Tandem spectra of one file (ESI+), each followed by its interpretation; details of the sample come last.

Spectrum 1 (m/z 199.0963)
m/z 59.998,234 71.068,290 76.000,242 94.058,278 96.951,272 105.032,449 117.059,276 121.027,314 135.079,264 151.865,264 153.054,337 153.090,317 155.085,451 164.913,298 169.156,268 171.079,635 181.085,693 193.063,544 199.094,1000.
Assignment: Losses from the precursor: H2O to 181.085, CH2O2 to 153.090, C2H6O to 153.054, CH2O2 + H2O to 135.079. Best ion formula, uncertain: C10H15O4+. This ion alone may not settle the call. RT = 33 s

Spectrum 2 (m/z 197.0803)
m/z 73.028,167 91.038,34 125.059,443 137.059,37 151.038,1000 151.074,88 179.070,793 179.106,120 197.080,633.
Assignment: Losses from the precursor: H2O to 179.070, C2H6O to 151.038. Fragments: 179.070 C10H11O3+, 151.038 C8H7O3+, 125.059 C7H9O2+. Tentatively beta-Hydroxypropiovanillone, COc1cc(C(=O)CCO)ccc1O (C10H12O4, [M+H]+). Likely class: Organooxygen compounds. Confidence 0.57. RT = 183 s.
Chance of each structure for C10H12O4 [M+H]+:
beta-Hydroxypropiovanillone, COc1cc(C(=O)CCO)ccc1O 0.57
3-hydroxy-1-(3-hydroxy-4-methoxyphenyl)propan-1-one, COc1ccc(C(=O)CCO)cc1O 0.03
something else 0.40

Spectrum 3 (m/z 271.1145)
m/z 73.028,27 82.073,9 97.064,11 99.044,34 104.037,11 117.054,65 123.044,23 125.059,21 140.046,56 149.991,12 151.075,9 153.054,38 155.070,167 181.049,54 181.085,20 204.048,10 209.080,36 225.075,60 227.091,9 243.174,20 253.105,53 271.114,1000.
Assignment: Best ion formula, uncertain: C11H20NaO6+. This ion alone may not settle the call. Confidence 0.61. RT = 218 s

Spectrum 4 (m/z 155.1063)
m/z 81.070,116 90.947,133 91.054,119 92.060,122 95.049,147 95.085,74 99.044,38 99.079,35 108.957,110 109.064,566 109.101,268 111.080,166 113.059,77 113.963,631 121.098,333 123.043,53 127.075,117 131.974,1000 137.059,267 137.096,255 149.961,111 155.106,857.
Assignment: Losses from the precursor: H2O to 137.096, C2H4 to 127.075, CH2O2 to 109.101, C2H6O to 109.064. Fragments: 109.101 C8H13+, 109.064 C7H9O+. The ion is C9H15O2+. RT = 226 s

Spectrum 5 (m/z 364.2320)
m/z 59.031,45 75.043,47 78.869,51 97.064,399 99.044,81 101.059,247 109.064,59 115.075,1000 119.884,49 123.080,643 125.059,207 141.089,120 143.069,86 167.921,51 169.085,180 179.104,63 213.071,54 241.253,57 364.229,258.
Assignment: Main product ions: 169.085 C9H13O3+, 125.059 C7H9O2+, 123.080 C8H11O+, 115.075 C6H11O2+, 101.059 C5H9O2+, 97.064 C6H9O+. C17H34NO7+; most likely C17H30O7 as [M+NH4]+. No structure assigned. Confidence 0.75. RT = 263 s

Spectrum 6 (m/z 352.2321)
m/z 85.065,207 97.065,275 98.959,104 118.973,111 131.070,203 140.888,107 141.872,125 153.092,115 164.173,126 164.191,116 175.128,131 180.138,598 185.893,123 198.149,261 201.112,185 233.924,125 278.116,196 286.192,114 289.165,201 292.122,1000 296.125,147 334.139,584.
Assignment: Fragments with one fitting formula: 131.070 C6H11O3+, 85.065 C5H9O+. Formula: undetermined. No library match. RT = 277 s

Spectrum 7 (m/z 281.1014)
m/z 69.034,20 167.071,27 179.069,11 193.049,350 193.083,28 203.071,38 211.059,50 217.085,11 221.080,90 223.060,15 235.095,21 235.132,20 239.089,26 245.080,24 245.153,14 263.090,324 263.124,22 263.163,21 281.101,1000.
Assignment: Losses from the precursor: H2O to 263.090, C2H4O2 to 221.080. Fragments: 263.090 C14H15O5+, 221.080 C12H13O4+, 193.049 C10H9O4+. C14H17O6+; most likely C14H16O6 as [M+H]+. No structure assigned. Confidence 0.80. RT = 324 s

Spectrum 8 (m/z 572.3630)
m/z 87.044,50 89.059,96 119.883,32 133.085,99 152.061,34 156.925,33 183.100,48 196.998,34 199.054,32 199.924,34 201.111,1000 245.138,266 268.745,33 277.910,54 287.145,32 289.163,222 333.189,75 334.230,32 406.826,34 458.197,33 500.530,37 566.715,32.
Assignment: Fragment formulas: 289.163 C14H25O6+, 245.138 C12H21O5+, 201.111 C10H17O4+, 133.085 C6H13O3+, 89.059 C4H9O2+, 87.044 C4H7O2+. C26H54NO12+; most likely C26H50O12 as [M+NH4]+. No structure assigned. Confidence 0.89. RT = 326 s

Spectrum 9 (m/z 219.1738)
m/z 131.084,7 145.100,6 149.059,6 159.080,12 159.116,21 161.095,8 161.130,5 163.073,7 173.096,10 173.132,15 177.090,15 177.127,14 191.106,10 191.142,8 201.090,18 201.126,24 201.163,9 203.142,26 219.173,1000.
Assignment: Losses from the precursor: H2O to 201.163, C2H4 to 191.142, C3H6 to 177.127, C2H6O to 173.132. Peaks explained: 203.142 C14H19O+, 177.127 C12H17O+, 173.132 C13H17+, 159.116 C12H15+. The ion is C15H23O+. RT = 377 s

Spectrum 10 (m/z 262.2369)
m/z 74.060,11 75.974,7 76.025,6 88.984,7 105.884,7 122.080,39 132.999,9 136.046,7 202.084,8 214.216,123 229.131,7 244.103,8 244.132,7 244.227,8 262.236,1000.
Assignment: Candidate ion formulas, none certain: C14H32NO3+, score 0.89. The first would be C14H31NO3 as [M+H]+. If C14H32NO3+: peaks explained: 214.216 C13H28NO+, 122.080 C4H12NO3+, 74.060 C3H8NO+. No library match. RT = 378 s

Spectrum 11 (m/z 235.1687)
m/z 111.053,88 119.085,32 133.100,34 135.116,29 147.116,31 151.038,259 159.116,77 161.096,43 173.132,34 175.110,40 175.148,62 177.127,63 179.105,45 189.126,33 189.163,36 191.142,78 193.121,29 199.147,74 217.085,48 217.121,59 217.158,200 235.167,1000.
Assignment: Losses from the precursor: H2O to 217.158, 2 H2O to 199.147, CH2O2 to 189.163, C2H4O2 to 175.148. Fragment formulas: 217.158 C15H21O+, 191.142 C13H19O+, 159.116 C12H15+. C15H23O2+; most likely C15H22O2 as [M+H]+. No structure assigned. Confidence 0.71. RT = 419 s.
Chance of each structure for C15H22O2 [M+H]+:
Valerenic acid, CC(=CC1CCC(C)C2CCC(C)=C12)C(=O)O 0.46
CC1CCC2C(C(=O)O)=CC3CC(C)(C)CC132 0.04
something else 0.50

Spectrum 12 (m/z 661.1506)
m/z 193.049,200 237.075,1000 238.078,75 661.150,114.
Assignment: Assigned ions: 237.075 C12H13O5+, 193.049 C10H9O4+. C32H30NaO14+; most likely C32H30O14 as [M+Na]+. No structure assigned. Confidence 0.84. RT = 452 s.
Chance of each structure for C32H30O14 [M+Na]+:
O=C(OCCO)c1ccc(C(=O)OCCOC(=O)c2ccc(C(=O)OCCOC(=O)c3ccc(C(=O)OCCO)cc3)cc2)cc1 0.46
O=C(OCCO)c1cccc(C(=O)OCCOC(=O)c2ccc(C(=O)OCCOC(=O)c3cccc(C(=O)OCCO)c3)cc2)c1 0.03
something else 0.51

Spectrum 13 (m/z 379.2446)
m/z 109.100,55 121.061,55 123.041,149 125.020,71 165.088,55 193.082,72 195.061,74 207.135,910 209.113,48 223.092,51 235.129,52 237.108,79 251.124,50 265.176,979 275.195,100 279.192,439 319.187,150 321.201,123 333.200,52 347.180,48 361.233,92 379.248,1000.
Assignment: Fragments with one fitting formula: 109.100 C8H13+. Candidate ion formulas, none certain: C20H36NaO5+, score 0.11. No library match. RT = 492 s

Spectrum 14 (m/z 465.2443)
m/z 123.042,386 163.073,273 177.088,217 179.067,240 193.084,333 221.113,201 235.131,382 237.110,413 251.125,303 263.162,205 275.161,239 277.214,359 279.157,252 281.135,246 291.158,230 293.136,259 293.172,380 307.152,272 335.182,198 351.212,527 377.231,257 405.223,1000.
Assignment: Losses from the precursor: C2H4O2 to 405.223. Formula: undetermined. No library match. RT = 493 s

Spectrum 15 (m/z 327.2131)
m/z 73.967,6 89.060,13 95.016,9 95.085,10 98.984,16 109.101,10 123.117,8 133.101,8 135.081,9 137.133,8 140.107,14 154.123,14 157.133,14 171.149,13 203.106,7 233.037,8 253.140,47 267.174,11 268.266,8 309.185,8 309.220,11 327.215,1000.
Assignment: Fragments with one fitting formula: 133.101 C10H13+, 109.101 C8H13+, 95.085 C7H11+, 89.060 C4H9O2+. Formula: undetermined. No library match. RT = 510 s

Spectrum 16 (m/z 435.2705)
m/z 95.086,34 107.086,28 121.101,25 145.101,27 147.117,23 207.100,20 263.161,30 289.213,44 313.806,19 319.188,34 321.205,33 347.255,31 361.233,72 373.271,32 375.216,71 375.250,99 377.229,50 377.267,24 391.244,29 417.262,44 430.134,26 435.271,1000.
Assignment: Losses from the precursor: C6H10O4 to 289.213. Assigned ions: 377.229 C20H34NaO5+, 375.250 C23H35O4+, 361.233 C20H34NaO4+. Best ion formula, uncertain: C23H40NaO6+. Confidence 0.57. RT = 528 s

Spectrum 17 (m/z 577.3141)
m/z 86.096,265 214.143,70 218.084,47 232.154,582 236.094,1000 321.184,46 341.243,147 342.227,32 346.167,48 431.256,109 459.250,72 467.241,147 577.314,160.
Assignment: Losses from the precursor: C6H10O4 to 431.256. Fragments with one fitting formula: 86.096 C5H12N+. Formula: undetermined. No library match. RT = 529 s

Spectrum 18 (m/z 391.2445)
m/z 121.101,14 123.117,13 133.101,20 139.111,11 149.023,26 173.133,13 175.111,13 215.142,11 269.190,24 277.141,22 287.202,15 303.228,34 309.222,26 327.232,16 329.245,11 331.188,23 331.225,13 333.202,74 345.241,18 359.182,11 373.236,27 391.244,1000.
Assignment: Peaks explained: 333.202 C18H30NaO4+, 303.228 C18H32NaO2+. C21H36NaO5+; most likely C21H36O5 as [M+Na]+. No structure assigned. Confidence 0.70. RT = 530 s.
Chance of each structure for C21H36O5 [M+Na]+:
Carboprost, CCCCCC(C)(O)C=CC1C(O)CC(O)C1CC=CCCCC(=O)O 0.35
Beta-Cortol, CC12CCC(O)CC1CCC1C2C(O)CC2(C)C1CCC2(O)C(O)CO 0.04
something else 0.61

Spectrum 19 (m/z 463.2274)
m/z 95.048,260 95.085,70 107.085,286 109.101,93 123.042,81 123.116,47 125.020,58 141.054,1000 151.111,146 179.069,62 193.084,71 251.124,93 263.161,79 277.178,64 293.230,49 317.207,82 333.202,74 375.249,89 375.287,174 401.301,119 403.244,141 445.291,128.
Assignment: Fragments with one fitting formula: 151.111 C10H15O+, 141.054 C7H9O3+, 109.101 C8H13+, 107.085 C8H11+, 95.085 C7H11+, 95.048 C6H7O+. Formula: undetermined. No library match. RT = 541 s

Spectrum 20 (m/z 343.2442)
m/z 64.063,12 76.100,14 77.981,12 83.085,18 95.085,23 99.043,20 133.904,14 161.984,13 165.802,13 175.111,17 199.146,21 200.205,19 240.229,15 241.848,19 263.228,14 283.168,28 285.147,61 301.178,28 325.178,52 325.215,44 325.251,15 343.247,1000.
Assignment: Fragments with one fitting formula: 99.043 C5H7O2+, 95.085 C7H11+, 83.085 C6H11+. Formula: undetermined. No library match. RT = 544 s

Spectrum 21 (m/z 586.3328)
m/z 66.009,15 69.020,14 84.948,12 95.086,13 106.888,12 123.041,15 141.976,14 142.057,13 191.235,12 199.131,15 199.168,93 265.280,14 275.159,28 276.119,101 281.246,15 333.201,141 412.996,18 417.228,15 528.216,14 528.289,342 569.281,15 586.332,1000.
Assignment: C31H49NNaO8+; most likely C31H49NO8 as [M+Na]+. No structure assigned. RT = 545 s

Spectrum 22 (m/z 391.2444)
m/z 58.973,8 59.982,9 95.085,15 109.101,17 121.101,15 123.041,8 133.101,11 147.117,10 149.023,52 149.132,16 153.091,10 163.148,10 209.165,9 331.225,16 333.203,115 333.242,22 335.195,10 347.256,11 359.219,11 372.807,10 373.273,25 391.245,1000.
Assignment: Peaks explained: 333.203 C18H30NaO4+, 149.023 C8H5O3+. Best ion formula, uncertain: C21H36NaO5+. Confidence 0.79. RT = 564 s

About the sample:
Source given for the study: environmental samples
MS platform: LTQ Orbitrap Elite
This injection: latitude and longitude as deposited: 32.87 N, 117.25 W; method: LC-MS/MS positive mode, LTQ Orbitrap Elite; material: aerosol; setting: coastal air
Data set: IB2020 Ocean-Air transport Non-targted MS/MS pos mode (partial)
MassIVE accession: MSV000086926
